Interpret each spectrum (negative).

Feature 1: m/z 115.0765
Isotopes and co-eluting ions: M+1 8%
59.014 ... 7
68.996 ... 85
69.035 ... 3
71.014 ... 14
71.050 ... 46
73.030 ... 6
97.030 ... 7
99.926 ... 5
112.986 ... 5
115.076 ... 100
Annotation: Likely formula C6H12O2 ([M-H]-, ion C6H11O2-). It comes off at 0.1 min. Collision energy 30.

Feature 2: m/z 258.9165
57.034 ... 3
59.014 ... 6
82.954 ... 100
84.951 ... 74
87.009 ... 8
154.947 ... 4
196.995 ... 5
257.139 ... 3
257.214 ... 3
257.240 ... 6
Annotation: Unknown. It comes off at 0.2 min. Collision energy 30.

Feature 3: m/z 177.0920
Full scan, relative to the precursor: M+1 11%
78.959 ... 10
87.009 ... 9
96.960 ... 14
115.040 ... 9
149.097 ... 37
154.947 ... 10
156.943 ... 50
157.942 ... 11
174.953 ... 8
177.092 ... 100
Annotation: Likely formula C11H14O2 ([M-H]-, ion C11H13O2-). It comes off at 0.1 min. Collision energy 30.

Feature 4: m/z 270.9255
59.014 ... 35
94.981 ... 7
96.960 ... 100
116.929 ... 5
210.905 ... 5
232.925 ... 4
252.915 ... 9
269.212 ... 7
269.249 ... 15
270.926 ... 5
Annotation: Reads as inorganic or metal-containing ion. The spectrum may be mixed. It comes off at 0.2 min. Collision energy 30.

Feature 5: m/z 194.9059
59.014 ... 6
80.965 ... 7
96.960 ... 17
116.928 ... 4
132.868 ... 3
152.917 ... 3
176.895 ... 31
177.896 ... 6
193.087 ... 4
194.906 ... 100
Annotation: Reads as inorganic or metal-containing ion. It comes off at 0.2 min. Collision energy 30.

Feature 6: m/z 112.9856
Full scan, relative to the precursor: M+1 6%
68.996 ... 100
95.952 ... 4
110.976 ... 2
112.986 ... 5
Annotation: [M-H]- of C2HF3O2; best candidate, uncertain: Trifluoroacetic acid, O=C(O)C(F)(F)F. Likely class: Carboxylic acids and derivatives. It comes off at 0.1 min. Collision energy 30.
Peaks:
- 68.996: CF3- (CO2 lost)
- 112.986: C2F3O2- (precursor)
Candidates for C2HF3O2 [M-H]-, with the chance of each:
- Trifluoroacetic acid, O=C(O)C(F)(F)F, p=0.69
- other, p=0.31

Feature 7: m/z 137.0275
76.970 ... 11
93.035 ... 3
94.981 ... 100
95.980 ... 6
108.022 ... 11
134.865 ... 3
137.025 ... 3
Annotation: Losses from the precursor: C3H6 to 94.981. Tentative formulas, best first: C4H9O3S- (53% of fragment height). The spectrum may be mixed. It comes off at 0.2 min. Collision energy 30.

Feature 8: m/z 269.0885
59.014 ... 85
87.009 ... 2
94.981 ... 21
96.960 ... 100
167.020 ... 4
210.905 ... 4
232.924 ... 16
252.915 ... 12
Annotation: Tentative formulas, best first: C10H21O4S2- (60% of fragment height). If right, neutral C10H22O4S2, [M-H]-. If C10H21O4S2-: fragment formulas: 167.020 C5H11O2S2-, 96.960 HO4S-, 94.981 CH3O3S-, 59.014 C2H3O2-. The spectrum may be mixed. It comes off at 0.2 min. Collision energy 30.

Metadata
Species: Homo sapiens
MS platform: Thermo Q Exactive Orbitrap
Study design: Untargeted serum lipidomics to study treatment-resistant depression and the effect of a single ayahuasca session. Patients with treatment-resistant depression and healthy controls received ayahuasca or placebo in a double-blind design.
Treatment: placebo
Material: blood serum
Clinical group: treatment-resistant depression
Sample: sample source: Blood serum
Project: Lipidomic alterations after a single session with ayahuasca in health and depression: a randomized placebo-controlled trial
